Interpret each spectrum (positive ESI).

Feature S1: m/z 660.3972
81.0702  42 <C6H9+> | 95.0856  44 <C7H11+> | 107.0856  50 <C8H11+> | 109.1014  43 <C8H13+> | 113.0962  43 <C7H13O+> | 159.1172  41 <C12H15+>
553.3190  40 <C26H49O12+> | 571.3256  100 <C33H47O8+ (loss of H11NO4)> | 572.3307  40 | 589.3395  89 <C33H49O9+ (loss of H9NO3)>
-> Tentative composition C33H58NO12+. A better scan would help confirm this. It comes off at 191 s.

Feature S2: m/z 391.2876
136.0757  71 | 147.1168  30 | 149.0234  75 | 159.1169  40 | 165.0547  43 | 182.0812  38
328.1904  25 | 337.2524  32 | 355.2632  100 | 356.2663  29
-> Small ions: 159.1169 C12H15+, 147.1168 C11H15+. It comes off at 192 s.

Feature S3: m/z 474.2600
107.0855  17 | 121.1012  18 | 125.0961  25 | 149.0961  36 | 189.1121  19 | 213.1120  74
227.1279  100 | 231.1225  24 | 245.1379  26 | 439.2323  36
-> Small ions: 121.1012 C9H13+, 107.0855 C8H11+. It comes off at 192 s.

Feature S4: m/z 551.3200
81.0700  62 <C6H9+> | 95.0856  74 <C7H11+> | 107.0856  55 <C8H11+> | 147.1169  56 <C11H15+> | 161.1324  58 <C12H17+> | 201.1638  60 <C15H21+>
395.2945  80 <C27H39O2+> | 516.3140  100 | 534.3240  96 | 551.3179  61 <C30H47O9+ precursor>
-> Tentative composition C30H47O9+. This ion alone may not settle the call. It comes off at 192 s.

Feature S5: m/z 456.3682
95.0855  12 <C7H11+> | 129.0909  34 <C7H13O2+> | 145.1012  11 <C11H13+> | 159.1169  10 <C12H15+> | 253.1948  14 | 349.2891  17
367.2996  18 <C26H39O+ (loss of H11NO4)> | 385.3102  100 <C26H41O2+ (loss of H9NO3)> | 386.3134  31 | 403.3207  32 <C26H43O3+ (loss of 2 H2O + NH3)>
-> Tentatively CC(O)C(O)CCC(C)C1CCC2C3C(O)CC4CC(O)CCC4(C)C3CC(O)C12C or a related isomer (C26H46O5, [M+NH4]+). Likely class: Steroids and steroid derivatives. It comes off at 193 s.
Possible structures for C26H46O5 [M+NH4]+ (probability): CC(O)C(O)CCC(C)C1CCC2C3C(O)CC4CC(O)CCC4(C)C3CC(O)C12C (0.22); CC(CCC(O)CCO)C1CCC2C3C(O)CC4CC(O)CCC4(C)C3CC(O)C12C (0.13); something else (0.65)

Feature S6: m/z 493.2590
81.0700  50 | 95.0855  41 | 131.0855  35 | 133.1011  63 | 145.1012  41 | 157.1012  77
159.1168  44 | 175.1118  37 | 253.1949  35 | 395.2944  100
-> Small ions: 159.1168 C12H15+, 157.1012 C12H13+, 145.1012 C11H13+, 133.1011 C10H13+, 131.0855 C10H11+, 95.0855 C7H11+, 81.0700 C6H9+. It comes off at 193 s.

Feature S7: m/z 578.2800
81.0701  20 <C6H9+> | 83.0493  17 <C5H7O+> | 95.0492  71 <C6H7O+> | 117.0698  21 <C9H9+> | 131.0855  19 <C10H11+> | 143.0855  87 <C11H11+>
159.1169  35 <C12H15+> | 183.1168  25 <C14H15+> | 201.1273  100 <C14H17O+> | 261.1482  23 <C16H21O3+>
-> C26H44NO13+; most likely C26H40O13 as [M+NH4]+. No structure assigned. It comes off at 193 s.

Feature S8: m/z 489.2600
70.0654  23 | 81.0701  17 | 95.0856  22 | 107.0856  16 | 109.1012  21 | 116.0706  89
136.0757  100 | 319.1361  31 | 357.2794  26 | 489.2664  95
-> Small ions: 116.0706 C5H10NO2+, 109.1012 C8H13+, 107.0856 C8H11+, 95.0856 C7H11+, 81.0701 C6H9+, 70.0654 C4H8N+. Often a marker: 70.0654 (proline immonium); isomers are possible. Tentative formulas, best first: C26H37N2O7+, score 0.20. It comes off at 194 s.

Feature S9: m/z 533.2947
81.0701  18 <C6H9+> | 93.0698  15 <C7H9+> | 95.0855  16 <C7H11+> | 107.0856  18 <C8H11+> | 109.1011  15 <C8H13+> | 121.1012  14 <C9H13+>
125.0962  16 <C8H13O+> | 305.1564  16 <C12H26NaO7+> | 363.1629  25 | 533.2939  100 <C24H46NaO11+ precursor>
-> Tentative composition C24H46NaO11+. This ion alone may not settle the call. It comes off at 194 s.

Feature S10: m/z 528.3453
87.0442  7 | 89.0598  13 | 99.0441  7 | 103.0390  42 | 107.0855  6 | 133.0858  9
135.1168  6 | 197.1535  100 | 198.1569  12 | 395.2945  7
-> Tentative formulas, best first: C28H51NO6P+, score 0.75. Top candidate: [M+H]+ of C28H50NO6P. Assuming C28H51NO6P+: assigned ions: 197.1535 C12H21O2+, 135.1168 C10H15+, 107.0855 C8H11+, 103.0390 C4H7O3+, 99.0441 C5H7O2+, 87.0442 C4H7O2+. It comes off at 194 s.

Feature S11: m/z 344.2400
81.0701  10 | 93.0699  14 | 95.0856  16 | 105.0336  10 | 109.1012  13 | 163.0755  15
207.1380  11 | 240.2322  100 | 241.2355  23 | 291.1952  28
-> Small ions: 109.1012 C8H13+, 95.0856 C7H11+, 93.0699 C7H9+, 81.0701 C6H9+. It comes off at 195 s.

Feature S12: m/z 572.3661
59.0496  6 <C3H7O+> | 87.0442  9 <C4H7O2+> | 89.0598  18 <C4H9O2+> | 99.0441  6 <C5H7O2+> | 103.0390  49 <C4H7O3+> | 125.0961  5 <C8H13O+>
133.0859  12 <C6H13O3+> | 135.1168  7 <C10H15+> | 197.1536  100 <C12H21O2+> | 198.1570  11
-> C26H54NO12+; most likely C26H50O12 as [M+NH4]+. No structure assigned. A better scan would help confirm this. It comes off at 195 s.

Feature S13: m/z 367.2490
67.0546  21 <C5H7+> | 81.0701  22 <C6H9+> | 93.0699  23 <C7H9+> | 107.0492  23 <C7H7O+> | 107.0855  30 <C8H11+> | 133.1012  23 <C10H13+>
149.0962  32 <C10H13O+> | 275.2002  100 <C18H27O2+ (loss of C3H8O3)> | 276.2037  21 | 349.2375  23 <C21H33O4+ (loss of H2O)>
-> A weak lead: MG 18:4;O, C21H34O5, [M+H]+. It comes off at 196 s.

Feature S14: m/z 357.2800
81.0700  88 <C6H9+> | 93.0699  61 <C7H9+> | 95.0855  93 <C7H11+> | 105.0698  69 <C8H9+> | 107.0855  100 <C8H11+> | 109.1012  65 <C8H13+>
119.0855  68 <C9H11+> | 133.1011  74 <C10H13+> | 147.1168  75 <C11H15+> | 214.1671  70
-> Tentative composition C24H37O2+. It comes off at 196 s.

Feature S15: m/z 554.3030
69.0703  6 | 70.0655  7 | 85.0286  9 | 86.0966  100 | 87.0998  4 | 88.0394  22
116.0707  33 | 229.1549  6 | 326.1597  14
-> Small ions: 116.0707 C5H10NO2+, 88.0394 C3H6NO2+, 86.0966 C5H12N+, 85.0286 C4H5O2+, 70.0655 C4H8N+, 69.0703 C5H9+. Often a marker: 86.0966 (leucine or isoleucine immonium); isomers are possible. It comes off at 197 s.

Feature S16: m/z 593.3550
70.0655  100 <C4H8N+> | 81.0701  12 <C6H9+> | 95.0857  7 <C7H11+> | 109.1013  8 <C8H13+> | 116.0706  7 <C5H10NO2+> | 125.0962  6 <C8H13O+>
183.1493  33 <C10H19N2O+> | 211.1450  7 <C11H19N2O2+> | 365.2070  13 <C19H29N2O5+> | 381.3160  7 <C27H41O+>
-> C30H49N4O8+; most likely C30H48N4O8 as [M+H]+. No structure assigned. It comes off at 197 s.

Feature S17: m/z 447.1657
89.0598  20 <C4H9O2+> | 105.0335  18 <C7H5O+> | 125.0962  11 <C8H13O+> | 149.0234  42 <C8H5O3+> | 149.0598  100 <C9H9O2+> | 150.0631  10
193.0859  16 <C11H13O3+> | 227.1276  13 <C12H19O4+> | 245.1379  13 <C12H21O5+> | 413.2540  10
-> Tentative composition C23H27O9+. It comes off at 198 s.

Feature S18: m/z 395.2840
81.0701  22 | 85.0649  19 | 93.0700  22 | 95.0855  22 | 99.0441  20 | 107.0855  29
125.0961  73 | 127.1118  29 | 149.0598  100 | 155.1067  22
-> Small ions: 107.0855 C8H11+, 95.0855 C7H11+, 93.0700 C7H9+, 81.0701 C6H9+. Tentative formulas, best first: C20H43O5S+, score 0.15. It comes off at 198 s.

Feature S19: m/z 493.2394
81.0701  9 <C6H9+> | 95.0855  9 <C7H11+> | 97.1013  7 <C7H13+> | 107.0855  9 <C8H11+> | 109.1012  8 <C8H13+> | 125.0962  12 <C8H13O+>
249.1096  78 <C12H18NaO4+> | 250.1129  9 | 305.1354  27 <C15H22NaO5+> | 493.2400  100 <C24H38NaO9+ precursor>
-> C24H38NaO9+; most likely C24H38O9 as [M+Na]+. No structure assigned. It comes off at 199 s.

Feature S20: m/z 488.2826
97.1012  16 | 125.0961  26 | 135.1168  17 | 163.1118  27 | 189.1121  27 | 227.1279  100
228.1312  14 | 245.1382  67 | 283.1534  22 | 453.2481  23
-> Small ions: 135.1168 C10H15+, 97.1012 C7H13+. Tentative formulas, best first: C24H42NO9+, score 0.08. It comes off at 199 s.

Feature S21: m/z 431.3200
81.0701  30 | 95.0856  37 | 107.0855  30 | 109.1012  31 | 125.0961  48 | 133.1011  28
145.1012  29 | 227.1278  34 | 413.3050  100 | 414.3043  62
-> Small ions: 145.1012 C11H13+, 133.1011 C10H13+, 109.1012 C8H13+, 107.0855 C8H11+, 95.0856 C7H11+, 81.0701 C6H9+. It comes off at 200 s.

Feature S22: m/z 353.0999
67.0546  2 <C5H7+> | 81.0700  3 <C6H9+> | 85.0286  3 <C4H5O2+> | 93.0699  3 <C7H9+> | 95.0855  3 <C7H11+> | 107.0855  2 <C8H11+>
109.1011  2 <C8H13+> | 121.1011  2 <C9H13+> | 125.0957  1 <C8H13O+> | 353.0998  100 <C18H18NaO6+ precursor>
-> C18H18NaO6+; most likely C18H18O6 as [M+Na]+. No structure assigned. A better scan would help confirm this. It comes off at 200 s.

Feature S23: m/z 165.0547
105.0335  2 <C7H5O+ (loss of C2H4O2)> | 106.0369  2 | 121.0284  54 <C7H5O2+ (loss of C2H4O)> | 122.0318  4 | 124.0869  23 | 165.0547  100 <C9H9O3+ precursor>
-> Tentative composition C9H9O3+. Possibly formed in the source. It comes off at 200 s.

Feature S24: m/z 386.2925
60.0812  28 <C3H10N+> | 67.0546  19 <C5H7+> | 81.0700  30 <C6H9+> | 83.0857  32 <C6H11+> | 85.0285  41 <C4H5O2+> | 95.0855  94 <C7H11+>
109.1012  84 <C8H13+> | 165.1638  24 <C12H21+> | 183.1743  27 <C12H23O+> | 386.2902  100 <C21H40NO5+ precursor>
-> C21H40NO5+; most likely C21H39NO5 as [M+H]+. No structure assigned. It comes off at 200 s.

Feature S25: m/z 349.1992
97.1012  37 <C7H13+> | 121.0284  15 <C7H5O2+> | 125.0961  60 <C8H13O+> | 143.1067  14 <C8H15O2+> | 149.0598  59 <C9H9O2+> | 165.0547  72 <C9H9O3+>
171.1016  23 <C9H15O3+> | 189.1121  100 <C9H17O4+> | 313.2008  14 | 349.1990  43 <C20H29O5+ precursor>
-> Tentative composition C20H29O5+. A better scan would help confirm this. It comes off at 201 s.

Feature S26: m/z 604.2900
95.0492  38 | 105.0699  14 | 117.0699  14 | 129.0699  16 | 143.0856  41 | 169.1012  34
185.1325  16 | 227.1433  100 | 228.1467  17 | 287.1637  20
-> Small ions: 169.1012 C13H13+, 143.0856 C11H11+, 129.0699 C10H9+, 117.0699 C9H9+, 105.0699 C8H9+. Tentative formulas, best first: C35H42NO8+, score 0.14. It comes off at 201 s.

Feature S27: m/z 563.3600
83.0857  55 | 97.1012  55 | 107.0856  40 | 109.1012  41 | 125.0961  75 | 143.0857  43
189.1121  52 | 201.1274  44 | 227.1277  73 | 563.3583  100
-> Small ions: 143.0857 C11H11+, 109.1012 C8H13+, 107.0856 C8H11+, 97.1012 C7H13+, 83.0857 C6H11+. Tentative formulas, best first: C32H51O8+, score 0.21. It comes off at 201 s.

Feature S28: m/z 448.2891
97.1012  24 <C7H13+> | 123.1168  34 <C9H15+> | 125.0961  37 <C8H13O+> | 133.0648  31 <C9H9O+> | 187.1329  24 <C10H19O3+> | 189.1122  32 <C9H17O4+>
227.1280  100 <C12H19O4+> | 243.1590  27 <C13H23O4+> | 245.1381  39 <C12H21O5+> | 413.2537  55 <C22H37O7+ (loss of H2O + NH3)>
-> Tentative composition C22H42NO8+. It comes off at 202 s.

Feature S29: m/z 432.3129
81.0701  54 <C6H9+> | 95.0856  55 <C7H11+> | 107.0855  46 <C8H11+> | 109.1012  65 <C8H13+> | 125.0962  59 <C8H13O+> | 133.1013  45 <C10H13+>
137.0459  49 | 189.1122  43 <C9H17O4+> | 227.1278  100 <C12H19O4+> | 414.3039  46
-> Tentatively Glycoursodeoxycholic acid, CC(CCC(=O)NCC(=O)O)C1CCC2C3C(O)CC4CC(O)CCC4(C)C3CCC12C or a related isomer (C26H43NO5, [M+H-H2O]+). It comes off at 202 s.

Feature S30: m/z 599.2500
93.0699  7 <C7H9+> | 95.0856  8 <C7H11+> | 107.0855  7 <C8H11+> | 165.0911  13 <C10H13O2+> | 227.1177  20 <C14H15N2O+> | 269.1281  13 <C16H17N2O2+>
270.1102  7 | 271.1072  10 <C15H15N2O3+> | 287.1385  100 <C16H19N2O3+> | 288.1416  15
-> C33H35N4O7+; most likely C33H34N4O7 as [M+H]+. No structure assigned. It comes off at 203 s.
Possible structures for C33H34N4O7 [M+H]+ (probability): C=CC1=C(C)C(=Cc2[nH]c(C(=O)c3[nH]c(C=C4NC(=O)C(C)=C4C=C)c(C)c3CCC(=O)O)c(CCC(=O)O)c2C)NC1=O (0.33); something else (0.67)

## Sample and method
Organism: Homo sapiens
Mass spectrometer: Q Exactive
This injection: extract: ethanol-water (9:1); time: day 9; material: feces; method: C18 reverse phase, positive ESI, Q Exactive
Keywords: SEED, untargeted metabolomics, fecal
Repository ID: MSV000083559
